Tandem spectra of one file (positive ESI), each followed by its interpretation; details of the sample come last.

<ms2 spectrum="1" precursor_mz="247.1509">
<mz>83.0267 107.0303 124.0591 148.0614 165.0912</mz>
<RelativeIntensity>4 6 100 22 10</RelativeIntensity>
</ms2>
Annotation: No confident match or formula. Observed at 506 s.

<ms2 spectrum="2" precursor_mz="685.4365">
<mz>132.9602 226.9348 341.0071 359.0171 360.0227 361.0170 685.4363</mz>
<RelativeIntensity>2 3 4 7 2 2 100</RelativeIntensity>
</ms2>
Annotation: Ion formula C42H63NaO4P+; adduct and structure open. This ion alone may not settle the call. Observed at 532 s.

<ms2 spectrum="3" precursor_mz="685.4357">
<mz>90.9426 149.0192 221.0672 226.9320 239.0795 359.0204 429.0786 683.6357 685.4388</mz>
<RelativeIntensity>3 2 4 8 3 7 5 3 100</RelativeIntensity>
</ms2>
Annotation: Ion formula C42H63NaO4P+; adduct and structure open. This ion alone may not settle the call. Observed at 534 s.

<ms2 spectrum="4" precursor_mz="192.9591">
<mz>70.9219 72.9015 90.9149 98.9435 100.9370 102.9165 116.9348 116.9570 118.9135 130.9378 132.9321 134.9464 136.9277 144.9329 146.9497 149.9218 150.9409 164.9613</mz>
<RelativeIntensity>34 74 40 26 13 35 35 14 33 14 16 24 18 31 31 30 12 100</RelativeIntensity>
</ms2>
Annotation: Likely inorganic or metal-containing ion. Observed at 568 s.

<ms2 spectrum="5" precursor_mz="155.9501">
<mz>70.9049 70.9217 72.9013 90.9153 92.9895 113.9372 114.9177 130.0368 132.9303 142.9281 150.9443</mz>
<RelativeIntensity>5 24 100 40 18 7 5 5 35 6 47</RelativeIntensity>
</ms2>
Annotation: Likely inorganic or metal-containing ion. Observed at 569 s.

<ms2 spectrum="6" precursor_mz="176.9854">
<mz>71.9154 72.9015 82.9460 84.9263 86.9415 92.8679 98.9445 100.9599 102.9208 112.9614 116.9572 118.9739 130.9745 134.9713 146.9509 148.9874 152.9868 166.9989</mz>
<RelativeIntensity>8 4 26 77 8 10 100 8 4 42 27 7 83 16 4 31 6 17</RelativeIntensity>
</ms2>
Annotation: Likely inorganic or metal-containing ion. Observed at 570 s.

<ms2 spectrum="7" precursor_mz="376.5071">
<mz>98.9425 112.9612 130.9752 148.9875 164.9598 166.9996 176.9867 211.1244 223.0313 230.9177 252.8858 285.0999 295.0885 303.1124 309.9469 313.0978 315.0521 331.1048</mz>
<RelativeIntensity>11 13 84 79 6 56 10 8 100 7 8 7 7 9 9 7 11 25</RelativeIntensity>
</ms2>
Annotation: Likely inorganic or metal-containing ion. A better scan would help confirm this. Observed at 570 s.

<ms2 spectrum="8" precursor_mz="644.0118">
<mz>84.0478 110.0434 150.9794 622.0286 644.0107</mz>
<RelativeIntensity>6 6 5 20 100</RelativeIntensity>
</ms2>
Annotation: Likely inorganic or metal-containing ion. A better scan would help confirm this. Observed at 571 s.

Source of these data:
Organism listed for the study: Skin microbe isolates
Instrument: impact HD
Study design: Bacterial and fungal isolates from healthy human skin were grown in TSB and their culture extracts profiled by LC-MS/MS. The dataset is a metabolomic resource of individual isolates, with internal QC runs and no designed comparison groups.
Setting: human skin isolate
Medium: TSB
Material: culture extract of skin isolate
Extract: SPE HLB, 100% MeOH elution
Title: Human Skin Microbiome Isolates
Keywords: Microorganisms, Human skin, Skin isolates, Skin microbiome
